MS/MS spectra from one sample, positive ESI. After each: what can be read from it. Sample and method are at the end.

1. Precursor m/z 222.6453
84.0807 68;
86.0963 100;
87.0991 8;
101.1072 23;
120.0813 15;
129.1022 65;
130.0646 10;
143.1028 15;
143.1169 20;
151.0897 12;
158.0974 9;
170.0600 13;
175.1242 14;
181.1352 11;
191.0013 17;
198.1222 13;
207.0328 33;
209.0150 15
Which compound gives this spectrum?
Unknown. Elutes at 1.2 min.

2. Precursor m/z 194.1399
84.0809 34 "C5H10N+";
86.0959 100 "C5H12N+";
98.0582 13;
102.0565 12;
112.0874 35;
113.0896 11;
114.1039 11;
116.0724 14;
129.1051 22;
132.1028 14 "C6H14NO2+";
140.0833 17;
156.1194 11;
157.1102 49;
164.1109 10;
169.1339 14;
174.1363 42;
175.1196 12;
183.1482 10
Identity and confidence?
Best ion formula, uncertain: C8H20NO4+. A better scan would help confirm this. Estimated probability 0.81. Elutes at 1.2 min.

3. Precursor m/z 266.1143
84.0437 7 "C4H6NO+";
84.0803 26 "C5H10N+";
86.0964 30 "C5H12N+";
95.0602 7 "C5H7N2+";
110.0725 9;
120.0818 13 "C8H10N+";
129.1030 18 "C6H13N2O+";
136.0609 12 "C4H10NO4+";
136.0709 10 "C3H10N3O3+";
164.0782 7;
177.0879 12 "C6H13N2O4+";
192.1133 9 "C10H14N3O+";
202.0985 44 "C11H12N3O+";
203.1063 11 "C11H13N3O+•";
220.1075 28 "C11H14N3O2+";
248.1031 62 "C12H14N3O3+";
249.1071 7;
266.1140 100 "C12H16N3O4+ precursor"
What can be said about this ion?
Likely formula C12H15N3O4 ([M+H]+, ion C12H16N3O4+). A better scan would help confirm this. Estimated probability 0.83. Elutes at 1.2 min.

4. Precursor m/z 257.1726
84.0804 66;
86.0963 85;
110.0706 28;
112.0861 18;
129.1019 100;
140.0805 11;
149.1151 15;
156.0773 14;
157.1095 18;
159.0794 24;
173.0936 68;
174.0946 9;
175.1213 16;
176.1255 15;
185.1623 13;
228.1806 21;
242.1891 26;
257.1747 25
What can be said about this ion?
By mass alone: 86.0963 C5H12N+, 84.0804 C5H10N+. Often a marker: 86.0963 (leucine or isoleucine immonium), 84.0804 (lysine or pipecolate immonium); isomers are possible. Elutes at 1.2 min.

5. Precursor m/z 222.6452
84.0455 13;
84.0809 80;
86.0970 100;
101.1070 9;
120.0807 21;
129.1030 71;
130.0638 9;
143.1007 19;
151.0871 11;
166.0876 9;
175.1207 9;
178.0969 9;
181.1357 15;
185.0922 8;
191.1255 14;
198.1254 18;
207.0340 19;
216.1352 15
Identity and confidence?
No confident match or formula. Elutes at 1.2 min.

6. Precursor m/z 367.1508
84.0813 23 "C5H10N+";
86.0963 28 "C5H12N+";
118.0645 22 "C8H8N+";
129.1020 18 "C6H13N2O+";
130.0651 46 "C9H8N+";
144.0802 36 "C10H10N+";
146.0591 100;
156.0797 32;
168.0816 25 "C12H10N+";
170.0606 38 "C11H8NO+";
188.0713 81 "C11H10NO2+";
205.0971 24 "C11H13N2O2+";
229.0962 80 "C13H13N2O2+";
276.1241 31 "C15H18NO4+";
331.1272 22;
332.1118 48 "C17H18NO6+";
349.1400 100 "C17H21N2O6+";
367.1488 20 "C17H23N2O7+ precursor"
Which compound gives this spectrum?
Tentatively 1-beta-D-Glucopyranosyl-L-tryptophan, NC(Cc1cn(C2OC(CO)C(O)C(O)C2O)c2ccccc12)C(=O)O (C17H22N2O7, [M+H]+). Class: Nucleoside and nucleotide analogues. Estimated probability 0.67. Elutes at 1.3 min.
Candidates for C17H22N2O7 [M+H]+, with the chance of each: 0.67 1-beta-D-Glucopyranosyl-L-tryptophan, NC(Cc1cn(C2OC(CO)C(O)C(O)C2O)c2ccccc12)C(=O)O; 0.09 Tryptophan 2-C-mannoside, NC(Cc1c(C2OC(CO)C(O)C(O)C2O)[nH]c2ccccc12)C(=O)O; 0.24 other

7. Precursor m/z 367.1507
110.0707 17;
118.0641 25;
130.0643 36 "C9H8N+";
132.0816 23 "C9H10N+";
144.0793 43;
146.0606 76 "C9H8NO+";
156.0819 37 "C11H10N+";
168.0804 22 "C12H10N+";
170.0612 18 "C11H8NO+";
188.0710 80 "C11H10NO2+";
229.0973 67 "C13H13N2O2+";
258.1129 27 "C15H16NO3+";
276.1238 48 "C15H18NO4+";
331.1351 21;
332.1139 38 "C17H18NO6+";
333.1159 17;
349.1397 100 "C17H21N2O6+";
350.1442 18
Best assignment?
Tentatively 1-beta-D-Glucopyranosyl-L-tryptophan, NC(Cc1cn(C2OC(CO)C(O)C(O)C2O)c2ccccc12)C(=O)O (C17H22N2O7, [M+H]+). Class: Nucleoside and nucleotide analogues. Estimated probability 0.67. Elutes at 1.3 min.
Candidates for C17H22N2O7 [M+H]+, with the chance of each: 0.67 1-beta-D-Glucopyranosyl-L-tryptophan, NC(Cc1cn(C2OC(CO)C(O)C(O)C2O)c2ccccc12)C(=O)O; 0.09 Tryptophan 2-C-mannoside, NC(Cc1c(C2OC(CO)C(O)C(O)C2O)[nH]c2ccccc12)C(=O)O; 0.24 other

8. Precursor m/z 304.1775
84.0816 7 "C5H10N+";
86.0960 40 "C5H12N+";
98.0595 9 "C5H8NO+";
102.0913 6 "C5H12NO+";
120.0810 25 "C8H10N+";
129.1021 13 "C6H13N2O+";
132.0843 6;
136.0741 6 "C6H8N4+•";
159.1163 9 "C12H15+";
185.1676 32;
187.1098 9 "C11H13N3+•";
200.1097 12;
205.0970 7 "C11H13N2O2+";
213.1603 9;
217.1365 13;
245.1285 34 "C14H17N2O2+";
246.1290 7;
304.1788 100 "C15H22N5O2+ precursor"
Best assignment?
[M+H]+ of C15H21N5O2; a weak lead is N=C(N)NCCCC1NC(=O)C(Cc2ccccc2)NC1=O or something close to it. Class: Carboxylic acids and derivatives. A better scan would help confirm this. Estimated probability 0.68. Elutes at 1.4 min.
Candidates for C15H21N5O2 [M+H]+, with the chance of each: 0.68 N=C(N)NCCCC1NC(=O)C(Cc2ccccc2)NC1=O; 0.32 other

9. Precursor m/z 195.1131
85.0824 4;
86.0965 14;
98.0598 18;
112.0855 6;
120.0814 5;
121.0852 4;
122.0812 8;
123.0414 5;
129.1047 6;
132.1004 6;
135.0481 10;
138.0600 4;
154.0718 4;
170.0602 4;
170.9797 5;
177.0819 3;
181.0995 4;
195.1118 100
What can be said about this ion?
Best ion formula, uncertain: C10H15N2O2+. Elutes at 1.4 min.

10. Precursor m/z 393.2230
84.0811 11 "C5H10N+";
86.0961 20 "C5H12N+";
110.0702 12;
118.0681 21;
120.0798 9;
144.0819 14 "C10H10N+";
146.0608 20 "C9H8NO+";
150.0912 8 "C9H12NO+";
188.0696 100;
189.0780 13 "C11H11NO2+•";
205.0968 46 "C11H13N2O2+";
206.1011 13;
231.1710 15 "C11H23N2O3+";
309.1819 65 "C16H25N2O4+";
339.1867 12;
355.1874 9;
357.2032 51 "C17H29N2O6+";
375.2119 34 "C17H31N2O7+"
Annotation?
Best ion formula, uncertain: C17H33N2O8+. A better scan would help confirm this. Estimated probability 0.79. Elutes at 1.4 min.

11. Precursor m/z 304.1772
84.0803 22 "C5H10N+";
86.0965 39 "C5H12N+";
91.0538 8 "C7H7+";
102.0532 8;
110.0724 12;
120.0810 34 "C8H10N+";
129.1016 27 "C6H13N2O+";
146.0577 11;
175.0848 17 "C8H9N5+•";
185.1672 15;
188.0701 15 "C11H10NO2+";
200.1107 10;
203.1348 11;
213.1611 20;
217.1358 20;
245.1295 41 "C14H17N2O2+";
251.1566 9;
304.1782 100 "C15H22N5O2+ precursor"
Best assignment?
[M+H]+ of C15H21N5O2; a weak lead is N=C(N)NCCCC1NC(=O)C(Cc2ccccc2)NC1=O or something close to it. Class: Carboxylic acids and derivatives. A better scan would help confirm this. Estimated probability 0.68. Elutes at 1.4 min.
Candidates for C15H21N5O2 [M+H]+, with the chance of each: 0.68 N=C(N)NCCCC1NC(=O)C(Cc2ccccc2)NC1=O; 0.32 other

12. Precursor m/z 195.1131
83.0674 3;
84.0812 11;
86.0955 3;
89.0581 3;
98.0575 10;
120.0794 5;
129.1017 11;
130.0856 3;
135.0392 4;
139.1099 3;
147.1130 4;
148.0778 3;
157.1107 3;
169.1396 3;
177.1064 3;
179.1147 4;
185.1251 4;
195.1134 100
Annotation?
Ion formula C10H15N2O2+; adduct and structure open. Elutes at 1.4 min.

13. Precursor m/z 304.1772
84.0448 19 "C4H6NO+";
84.0801 15 "C5H10N+";
86.0963 57 "C5H12N+";
91.0541 12 "C7H7+";
98.0612 19 "C5H8NO+";
116.0715 12 "C5H10NO2+";
120.0808 33 "C8H10N+";
130.0655 20 "C9H8N+";
132.0797 10;
144.0809 15 "C10H10N+";
175.0872 11 "C10H11N2O+";
185.1643 30;
188.0717 25 "C11H10NO2+";
213.1599 11;
217.1350 17 "C13H17N2O+";
245.1289 84 "C14H17N2O2+";
246.1663 10;
304.1785 100 "C15H22N5O2+ precursor"
What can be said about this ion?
[M+H]+ of C15H21N5O2; a weak lead is N=C(N)NCCCC1NC(=O)C(Cc2ccccc2)NC1=O or something close to it. Class: Carboxylic acids and derivatives. A better scan would help confirm this. Estimated probability 0.64. Elutes at 1.4 min.
Candidates for C15H21N5O2 [M+H]+, with the chance of each: 0.64 N=C(N)NCCCC1NC(=O)C(Cc2ccccc2)NC1=O; 0.36 other

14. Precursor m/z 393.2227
84.0804 12 "C5H10N+";
86.0972 13 "C5H12N+";
115.0540 11 "C9H7+";
118.0644 16 "C8H8N+";
129.1020 13 "C6H13N2O+";
144.0795 11;
146.0617 20;
147.0754 9;
164.1063 10 "C10H14NO+";
188.0708 100 "C11H10NO2+";
189.0741 14;
205.0975 46 "C11H13N2O2+";
212.1293 9 "C11H18NO3+";
230.1382 10 "C11H20NO4+";
309.1811 48 "C16H25N2O4+";
339.1961 10;
357.2051 62;
375.2102 16
What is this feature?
Best ion formula, uncertain: C17H33N2O8+. A better scan would help confirm this. Estimated probability 0.72. Elutes at 1.4 min.

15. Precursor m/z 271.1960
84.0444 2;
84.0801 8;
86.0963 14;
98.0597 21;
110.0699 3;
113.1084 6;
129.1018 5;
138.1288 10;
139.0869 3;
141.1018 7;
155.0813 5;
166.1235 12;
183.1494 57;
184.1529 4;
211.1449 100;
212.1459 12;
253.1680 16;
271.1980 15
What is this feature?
Best ion formula, uncertain: C12H24N5O2+. What was isolated is the M+1 isotope of that ion. Estimated probability 0.59. Elutes at 1.4 min.

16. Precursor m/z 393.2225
84.0806 26 "C5H10N+";
86.0973 23 "C5H12N+";
118.0676 21;
129.1032 39 "C6H13N2O+";
130.0515 23;
144.0803 35 "C10H10N+";
146.0604 70 "C9H8NO+";
188.0711 100 "C11H10NO2+";
189.0748 24;
196.0974 31 "C10H14NO3+";
205.0960 87;
231.1700 23 "C11H23N2O3+";
309.1807 100 "C16H25N2O4+";
339.1926 19 "C17H27N2O5+";
357.2024 96 "C17H29N2O6+";
358.1991 27;
375.2159 49;
393.2219 29 "C17H33N2O8+ precursor"
What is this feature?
Best ion formula, uncertain: C17H33N2O8+. A better scan would help confirm this. Estimated probability 0.69. Elutes at 1.4 min.

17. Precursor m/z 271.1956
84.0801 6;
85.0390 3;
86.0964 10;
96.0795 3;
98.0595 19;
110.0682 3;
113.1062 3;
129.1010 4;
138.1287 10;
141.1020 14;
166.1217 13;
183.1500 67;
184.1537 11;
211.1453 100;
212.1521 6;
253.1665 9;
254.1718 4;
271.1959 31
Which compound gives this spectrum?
By mass alone: 138.1287 C9H16N+, 86.0964 C5H12N+, 84.0801 C5H10N+. Elutes at 1.4 min.

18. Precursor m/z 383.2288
84.0798 24;
86.0965 52 "C5H12N+";
98.0590 13;
120.0834 13;
129.1041 26;
136.0742 29;
146.0612 15 "C9H8NO+";
173.0956 19 "C12H13O+";
183.1504 29 "C10H19N2O+";
188.0686 24;
205.1003 24 "C16H13+";
211.1438 41 "C11H19N2O2+";
249.1595 16 "C14H21N2O2+";
252.0735 18 "C11H12N2O5+•";
270.1430 100;
277.1521 10 "C10H21N4O5+";
381.1996 14;
383.2297 21 "C18H31N4O5+ precursor"
What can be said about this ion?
Best ion formula, uncertain: C18H31N4O5+. A better scan would help confirm this. Estimated probability 0.71. Elutes at 1.4 min.

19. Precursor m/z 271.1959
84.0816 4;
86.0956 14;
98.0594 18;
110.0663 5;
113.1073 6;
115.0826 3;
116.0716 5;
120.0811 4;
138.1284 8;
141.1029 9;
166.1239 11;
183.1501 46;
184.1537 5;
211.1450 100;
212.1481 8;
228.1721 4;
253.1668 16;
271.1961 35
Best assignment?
Best ion formula, uncertain: C12H24N5O2+. What was isolated is the M+1 isotope of that ion. Estimated probability 0.59. Elutes at 1.4 min.

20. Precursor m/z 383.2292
84.0429 24;
86.0968 49 "C5H12N+";
120.0803 46 "C8H10N+";
130.0835 19;
136.0755 41 "C8H10NO+";
146.0589 16 "C7H6N4+•";
173.0920 35 "C7H13N2O3+";
174.0977 22;
183.1508 51;
188.0702 59 "C11H10NO2+";
189.0768 16;
206.0684 16 "C10H10N2O3+•";
207.1129 19 "C11H15N2O2+";
211.1459 94;
249.1611 46 "C14H21N2O2+";
252.0773 37;
270.1446 100 "C12H20N3O4+";
383.2248 45
Which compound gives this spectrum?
Best ion formula, uncertain: C18H31N4O5+. A better scan would help confirm this. Estimated probability 0.74. Elutes at 1.4 min.

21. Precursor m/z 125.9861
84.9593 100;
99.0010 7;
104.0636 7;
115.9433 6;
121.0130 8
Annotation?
Reads as inorganic or metal-containing ion. Estimated probability 0.65. Elutes at 1.4 min.

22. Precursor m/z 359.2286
84.0807 33 "C5H10N+";
86.0960 100 "C5H12N+";
110.0725 13;
129.1024 30 "C6H13N2O+";
133.0618 22 "C4H9N2O3+";
146.0613 8 "C9H8NO+";
147.1126 9 "C6H15N2O2+";
185.1648 18 "C10H21N2O+";
188.0711 30 "C11H10NO2+";
199.1811 53 "C11H23N2O+";
200.1832 13;
213.1601 15 "C11H21N2O2+";
227.1750 42 "C12H23N2O2+";
228.1792 11;
244.1309 11;
246.1470 28;
261.1444 8 "C11H21N2O5+";
357.2162 23
Best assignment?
Likely formula C16H30N4O5 ([M+H]+, ion C16H31N4O5+). Class: Polypeptides. A better scan would help confirm this. Estimated probability 0.90. Elutes at 1.4 min.
Candidates for C16H30N4O5 [M+H]+, with the chance of each: 0.04 Ile-Leu-Asn, CCC(C)C(N)C(=O)NC(CC(C)C)C(=O)NC(CC(N)=O)C(=O)O; 0.03 Leu-Ile-Asn, CCC(C)C(NC(=O)C(N)CC(C)C)C(=O)NC(CC(N)=O)C(=O)O; 0.03 Leu-Leu-Asn, CC(C)CC(N)C(=O)NC(CC(C)C)C(=O)NC(CC(N)=O)C(=O)O; 0.90 other

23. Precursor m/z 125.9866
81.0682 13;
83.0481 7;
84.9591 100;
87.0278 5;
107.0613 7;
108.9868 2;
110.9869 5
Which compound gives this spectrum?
Reads as inorganic or metal-containing ion. A better scan would help confirm this. Estimated probability 0.73. Elutes at 1.4 min.

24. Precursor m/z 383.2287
86.0966 28 "C5H12N+";
120.0844 16;
126.0544 18 "C6H8NO2+";
136.0752 26 "C8H10NO+";
146.0629 14;
173.0919 56 "C7H13N2O3+";
183.1484 39 "C10H19N2O+";
188.0713 44 "C11H10NO2+";
205.0959 18;
211.1454 78 "C11H19N2O2+";
244.1614 14;
249.1604 28 "C14H21N2O2+";
252.0701 19;
270.1467 100;
271.1494 19;
277.1547 16 "C15H21N2O3+";
381.1964 17;
383.2272 31 "C18H31N4O5+ precursor"
Best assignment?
Best ion formula, uncertain: C18H31N4O5+. A better scan would help confirm this. Estimated probability 0.74. Elutes at 1.5 min.

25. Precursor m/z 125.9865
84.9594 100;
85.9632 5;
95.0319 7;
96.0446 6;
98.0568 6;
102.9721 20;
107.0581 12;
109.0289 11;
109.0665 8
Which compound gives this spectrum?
Likely calcium adduct ion: CaC3H4NO2+. Estimated probability 0.65. Elutes at 1.5 min.

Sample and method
Sample origin: Eggerthella lenta
Acquired on: maXis
Preparation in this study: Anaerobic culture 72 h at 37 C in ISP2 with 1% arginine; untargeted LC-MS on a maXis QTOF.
Sample metadata: time: 72 h; strain: ATCC25559; medium: ISP2 with 1% arginine; method: maXis; setting: anaerobic, 37 C
Data set: UCSF E lenta cultures of 30 isolates
